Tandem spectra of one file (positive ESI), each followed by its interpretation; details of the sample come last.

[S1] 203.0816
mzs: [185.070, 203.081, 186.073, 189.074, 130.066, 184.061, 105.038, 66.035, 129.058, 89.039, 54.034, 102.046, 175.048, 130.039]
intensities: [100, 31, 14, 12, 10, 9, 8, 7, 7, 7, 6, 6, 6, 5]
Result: [M+H]+ of C11H10N2O2, probably Vasicinone, O=c1c2ccccc2nc2n1CCC2O. This scan alone may not settle the call. Confidence 0.81. RT = 940 s.
Chance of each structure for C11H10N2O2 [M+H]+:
  Vasicinone, O=c1c2ccccc2nc2n1CCC2O, p=81%
  not listed, p=19%

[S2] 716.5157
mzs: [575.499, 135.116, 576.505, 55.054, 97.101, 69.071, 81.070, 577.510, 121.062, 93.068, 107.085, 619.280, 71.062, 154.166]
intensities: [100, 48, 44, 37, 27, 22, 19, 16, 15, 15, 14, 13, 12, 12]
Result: Fragments with one fitting formula: 135.116 C10H15+, 97.101 C7H13+, 55.054 C4H7+. RT = 941 s

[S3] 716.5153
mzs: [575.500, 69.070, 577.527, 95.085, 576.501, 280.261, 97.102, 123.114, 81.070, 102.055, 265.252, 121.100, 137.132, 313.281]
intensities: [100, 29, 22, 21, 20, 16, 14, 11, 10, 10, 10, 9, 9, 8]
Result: Tentative composition C35H74NO13+. This spectrum alone may not be enough to confirm it. RT = 942 s

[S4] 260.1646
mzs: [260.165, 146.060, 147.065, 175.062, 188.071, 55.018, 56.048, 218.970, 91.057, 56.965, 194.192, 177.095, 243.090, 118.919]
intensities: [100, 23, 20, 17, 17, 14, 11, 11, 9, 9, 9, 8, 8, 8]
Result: Tentatively 2-heptyl-3-hydroxy-4(1H)-Quinolone, CCCCCCCc1nc2ccccc2c(O)c1O (C16H21NO2, [M+H]+). RT = 942 s

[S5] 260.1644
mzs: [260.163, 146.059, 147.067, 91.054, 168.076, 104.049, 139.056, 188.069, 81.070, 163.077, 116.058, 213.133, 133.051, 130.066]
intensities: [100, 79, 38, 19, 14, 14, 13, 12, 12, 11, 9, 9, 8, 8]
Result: Tentatively 2-heptyl-3-hydroxy-4(1H)-Quinolone, CCCCCCCc1nc2ccccc2c(O)c1O (C16H21NO2, [M+H]+). Class: Quinolines and derivatives. Confidence 0.66. RT = 942 s.
Chance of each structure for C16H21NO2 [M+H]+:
  2-heptyl-3-hydroxy-4(1H)-Quinolone, CCCCCCCc1nc2ccccc2c(O)c1O, p=66%
  not listed, p=34%

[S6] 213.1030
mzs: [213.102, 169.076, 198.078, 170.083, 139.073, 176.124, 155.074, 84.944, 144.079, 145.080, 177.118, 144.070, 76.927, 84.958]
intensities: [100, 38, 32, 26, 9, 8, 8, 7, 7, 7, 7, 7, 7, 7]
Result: Tentative composition C13H13N2O+. This scan alone may not settle the call. RT = 945 s

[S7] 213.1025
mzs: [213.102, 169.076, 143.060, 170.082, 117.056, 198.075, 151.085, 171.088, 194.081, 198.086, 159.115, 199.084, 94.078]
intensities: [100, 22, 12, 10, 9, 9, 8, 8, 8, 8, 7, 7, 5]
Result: C13H13N2O+; most likely C13H12N2O as [M+H]+. No structure assigned. RT = 946 s

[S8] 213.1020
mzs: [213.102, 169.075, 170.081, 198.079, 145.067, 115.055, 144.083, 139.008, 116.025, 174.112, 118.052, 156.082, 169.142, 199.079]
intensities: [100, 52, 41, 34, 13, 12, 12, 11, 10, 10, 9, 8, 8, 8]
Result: Ion formula C13H13N2O+; adduct and structure open. This scan alone may not settle the call. RT = 947 s

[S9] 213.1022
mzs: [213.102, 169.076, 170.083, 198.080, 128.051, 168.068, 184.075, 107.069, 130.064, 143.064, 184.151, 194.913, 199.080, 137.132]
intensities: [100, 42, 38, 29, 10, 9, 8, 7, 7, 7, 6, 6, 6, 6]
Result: C13H13N2O+; most likely C13H12N2O as [M+H]+. No structure assigned. This scan alone may not settle the call. Confidence 0.88. RT = 948 s.
Chance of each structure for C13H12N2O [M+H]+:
  Harmine, COc1ccc2c(c1)[nH]c1c(C)nccc12, p=31%
  6-Methoxyharman, COc1ccc2[nH]c3c(C)nccc3c2c1, p=7%
  not listed, p=62%

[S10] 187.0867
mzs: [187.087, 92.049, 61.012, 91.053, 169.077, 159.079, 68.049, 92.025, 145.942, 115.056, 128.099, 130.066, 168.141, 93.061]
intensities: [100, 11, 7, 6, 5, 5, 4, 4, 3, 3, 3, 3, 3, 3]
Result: C11H11N2O+; most likely C11H10N2O as [M+H]+. No structure assigned. RT = 949 s

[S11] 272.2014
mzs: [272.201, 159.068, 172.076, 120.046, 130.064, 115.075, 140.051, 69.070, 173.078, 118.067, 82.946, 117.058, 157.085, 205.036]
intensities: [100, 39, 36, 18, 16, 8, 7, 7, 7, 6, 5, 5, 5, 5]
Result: C18H26NO+; most likely C18H25NO as [M+H]+. No structure assigned. RT = 950 s

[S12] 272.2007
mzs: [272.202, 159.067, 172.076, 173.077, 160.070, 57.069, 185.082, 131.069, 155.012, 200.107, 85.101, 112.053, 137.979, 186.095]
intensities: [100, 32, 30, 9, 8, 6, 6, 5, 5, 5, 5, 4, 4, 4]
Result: C18H26NO+; most likely C18H25NO as [M+H]+. No structure assigned. Class: Quinolines and derivatives. Confidence 0.88. RT = 951 s

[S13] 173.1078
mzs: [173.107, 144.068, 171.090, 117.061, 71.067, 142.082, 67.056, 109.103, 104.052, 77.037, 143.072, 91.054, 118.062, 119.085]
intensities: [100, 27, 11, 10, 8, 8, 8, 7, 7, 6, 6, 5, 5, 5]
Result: Tentative composition C11H13N2+. This scan alone may not settle the call. RT = 952 s

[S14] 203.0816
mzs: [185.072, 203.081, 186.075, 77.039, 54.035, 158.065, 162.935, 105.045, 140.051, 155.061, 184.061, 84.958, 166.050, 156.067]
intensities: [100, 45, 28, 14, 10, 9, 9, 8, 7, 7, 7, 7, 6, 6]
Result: [M+H]+ of C11H10N2O2, probably Vasicinone, O=c1c2ccccc2nc2n1CCC2O. This scan alone may not settle the call. Confidence 0.81. RT = 952 s.
Chance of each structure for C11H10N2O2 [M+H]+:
  Vasicinone, O=c1c2ccccc2nc2n1CCC2O, p=81%
  not listed, p=19%

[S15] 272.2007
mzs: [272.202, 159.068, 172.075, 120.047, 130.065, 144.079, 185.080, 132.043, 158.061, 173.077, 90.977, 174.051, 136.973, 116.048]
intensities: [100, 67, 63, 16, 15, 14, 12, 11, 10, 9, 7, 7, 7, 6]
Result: Tentatively 2-Nonylquinolin-4(1h)-One, CCCCCCCCCc1cc(=O)c2ccccc2[nH]1 or a related isomer (C18H25NO, [M+H]+). This scan alone may not settle the call. Confidence 0.54. RT = 952 s.
Chance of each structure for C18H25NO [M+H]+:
  2-Nonylquinolin-4(1h)-One, CCCCCCCCCc1cc(=O)c2ccccc2[nH]1, p=28%
  not listed, p=72%

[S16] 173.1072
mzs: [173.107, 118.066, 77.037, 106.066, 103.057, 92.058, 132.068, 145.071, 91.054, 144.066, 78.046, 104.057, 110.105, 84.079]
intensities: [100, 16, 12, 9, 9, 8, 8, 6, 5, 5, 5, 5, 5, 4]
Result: Tentative composition C11H13N2+. RT = 952 s

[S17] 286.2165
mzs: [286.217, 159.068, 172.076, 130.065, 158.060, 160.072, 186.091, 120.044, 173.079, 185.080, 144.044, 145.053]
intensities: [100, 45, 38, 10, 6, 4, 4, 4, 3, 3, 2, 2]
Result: Tentatively 2-Decyl-1H-quinolin-4-one, CCCCCCCCCCc1cc(=O)c2ccccc2[nH]1 or a related isomer (C19H27NO, [M+H]+). Confidence 0.60. RT = 953 s.
Chance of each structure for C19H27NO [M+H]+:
  2-Decyl-1H-quinolin-4-one, CCCCCCCCCCc1cc(=O)c2ccccc2[nH]1, p=60%
  not listed, p=40%

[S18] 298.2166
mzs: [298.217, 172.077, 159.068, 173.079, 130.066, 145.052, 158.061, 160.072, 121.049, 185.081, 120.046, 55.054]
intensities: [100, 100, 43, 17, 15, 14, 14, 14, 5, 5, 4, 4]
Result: C20H28NO+; most likely C20H27NO as [M+H]+. No structure assigned. This scan alone may not settle the call. Confidence 0.92. RT = 953 s.
Chance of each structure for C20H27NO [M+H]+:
  2-[(Z)-undec-4-enyl]-1H-quinolin-4-one, CCCCCCC=CCCCc1cc(=O)c2ccccc2[nH]1, p=29%
  2-undec-3-enyl-1H-quinolin-4-one, CCCCCCCC=CCCc1cc(=O)c2ccccc2[nH]1, p=4%
  3-ethyl-2-[(E)-non-2-enyl]-3H-quinolin-4-one, CCCCCCC=CCC1=Nc2ccccc2C(=O)C1CC, p=3%
  not listed, p=64%

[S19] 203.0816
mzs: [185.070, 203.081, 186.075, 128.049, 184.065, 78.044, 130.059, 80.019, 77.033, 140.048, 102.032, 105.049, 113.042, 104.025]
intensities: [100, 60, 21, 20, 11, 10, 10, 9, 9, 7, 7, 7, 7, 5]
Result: Tentatively Vasicinone, O=c1c2ccccc2nc2n1CCC2O or a related isomer (C11H10N2O2, [M+H]+). Class: Diazanaphthalenes. This scan alone may not settle the call. Confidence 0.60. RT = 953 s.
Chance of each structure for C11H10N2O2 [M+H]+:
  Vasicinone, O=c1c2ccccc2nc2n1CCC2O, p=39%
  not listed, p=61%

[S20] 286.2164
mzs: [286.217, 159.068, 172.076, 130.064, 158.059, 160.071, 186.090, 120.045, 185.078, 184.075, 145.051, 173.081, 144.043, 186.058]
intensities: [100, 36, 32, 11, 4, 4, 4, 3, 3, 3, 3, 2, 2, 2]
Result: Tentatively 2-Decyl-1H-quinolin-4-one, CCCCCCCCCCc1cc(=O)c2ccccc2[nH]1 or a related isomer (C19H27NO, [M+H]+). Class: Quinolines and derivatives. Confidence 0.59. RT = 954 s.
Chance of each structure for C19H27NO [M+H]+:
  2-Decyl-1H-quinolin-4-one, CCCCCCCCCCc1cc(=O)c2ccccc2[nH]1, p=59%
  not listed, p=41%

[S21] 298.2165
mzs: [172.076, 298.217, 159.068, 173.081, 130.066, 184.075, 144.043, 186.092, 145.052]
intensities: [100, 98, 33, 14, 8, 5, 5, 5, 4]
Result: Tentatively CCCCCCCCC=CCc1cc(=O)c2ccccc2[nH]1 or a related isomer (C20H27NO, [M+H]+). Class: Quinolines and derivatives. Confidence 0.50. RT = 954 s.
Chance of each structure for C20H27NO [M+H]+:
  CCCCCCCCC=CCc1cc(=O)c2ccccc2[nH]1, p=50%
  2-[(E)-dec-1-enyl]-1-methylquinolin-4-one, CCCCCCCCC=Cc1cc(=O)c2ccccc2n1C, p=6%
  2-octyl-1-prop-1-enylquinolin-4-one, CC=Cn1c(CCCCCCCC)cc(=O)c2ccccc21, p=4%
  not listed, p=40%

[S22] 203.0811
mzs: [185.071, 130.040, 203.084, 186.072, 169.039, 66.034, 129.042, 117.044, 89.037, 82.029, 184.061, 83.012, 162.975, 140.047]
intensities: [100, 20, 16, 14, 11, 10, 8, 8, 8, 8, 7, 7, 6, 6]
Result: [M+H]+ of C11H10N2O2, probably Vasicinone, O=c1c2ccccc2nc2n1CCC2O. Confidence 0.71. RT = 954 s.
Chance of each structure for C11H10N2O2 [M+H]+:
  Vasicinone, O=c1c2ccccc2nc2n1CCC2O, p=71%
  not listed, p=29%

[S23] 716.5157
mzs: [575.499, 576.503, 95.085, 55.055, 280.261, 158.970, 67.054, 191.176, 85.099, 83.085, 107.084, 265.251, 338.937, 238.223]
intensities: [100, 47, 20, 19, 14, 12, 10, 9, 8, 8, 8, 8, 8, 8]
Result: Not annotated. RT = 956 s

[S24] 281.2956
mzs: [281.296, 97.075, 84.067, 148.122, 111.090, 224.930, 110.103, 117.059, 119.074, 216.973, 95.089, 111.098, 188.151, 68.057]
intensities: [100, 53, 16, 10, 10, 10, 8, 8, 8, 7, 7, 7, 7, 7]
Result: Ion formula C18H37N2+; adduct and structure open. This scan alone may not settle the call. RT = 957 s

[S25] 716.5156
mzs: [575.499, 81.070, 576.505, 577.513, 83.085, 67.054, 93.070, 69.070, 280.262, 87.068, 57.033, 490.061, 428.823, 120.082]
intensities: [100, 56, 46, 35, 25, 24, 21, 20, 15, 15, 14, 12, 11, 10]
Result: Fragments with one fitting formula: 93.070 C7H9+, 81.070 C6H9+, 67.054 C5H7+. RT = 957 s

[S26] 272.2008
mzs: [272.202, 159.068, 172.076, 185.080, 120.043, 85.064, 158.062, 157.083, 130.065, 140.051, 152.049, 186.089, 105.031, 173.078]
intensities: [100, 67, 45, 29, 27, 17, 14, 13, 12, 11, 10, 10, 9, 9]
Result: Ion formula C18H26NO+; adduct and structure open. This scan alone may not settle the call. RT = 957 s

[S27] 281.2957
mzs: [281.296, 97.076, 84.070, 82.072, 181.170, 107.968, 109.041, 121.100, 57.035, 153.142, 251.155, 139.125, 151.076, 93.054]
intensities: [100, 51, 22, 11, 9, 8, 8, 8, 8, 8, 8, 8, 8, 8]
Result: Ion formula C18H37N2+; adduct and structure open. This scan alone may not settle the call. RT = 957 s

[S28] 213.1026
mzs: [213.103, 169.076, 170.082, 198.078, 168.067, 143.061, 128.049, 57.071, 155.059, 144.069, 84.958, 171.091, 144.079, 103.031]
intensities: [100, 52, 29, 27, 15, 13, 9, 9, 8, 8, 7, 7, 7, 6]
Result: C13H13N2O+; most likely C13H12N2O as [M+H]+. No structure assigned. This scan alone may not settle the call. Confidence 0.86. RT = 959 s.
Chance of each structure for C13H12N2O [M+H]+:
  Harmine, COc1ccc2c(c1)[nH]c1c(C)nccc12, p=31%
  6-Methoxyharman, COc1ccc2[nH]c3c(C)nccc3c2c1, p=9%
  8-methoxy-1-methyl-9H-pyrido[3,4-b]indole, COc1cccc2c1[nH]c1c(C)nccc12, p=5%
  not listed, p=55%

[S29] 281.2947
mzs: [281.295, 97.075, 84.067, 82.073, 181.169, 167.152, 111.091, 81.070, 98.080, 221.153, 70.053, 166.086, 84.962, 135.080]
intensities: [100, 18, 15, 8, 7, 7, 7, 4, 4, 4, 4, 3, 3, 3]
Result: Ion formula C18H37N2+; adduct and structure open. This scan alone may not settle the call. RT = 959 s

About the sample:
Organism or sample type: Pseudomonas aeruginosa
Acquired on: timsTOF Pro
Preparation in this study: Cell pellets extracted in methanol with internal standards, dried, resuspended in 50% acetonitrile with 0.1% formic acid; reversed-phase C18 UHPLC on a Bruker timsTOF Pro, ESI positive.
Run details: material: bacterial cell pellet; medium: LB medium; extract: methanol; time: grown to OD600 about 2; method: reversed-phase C18 LC-MS, ESI positive, timsTOF Pro; strain: isolate CH4681
Dataset: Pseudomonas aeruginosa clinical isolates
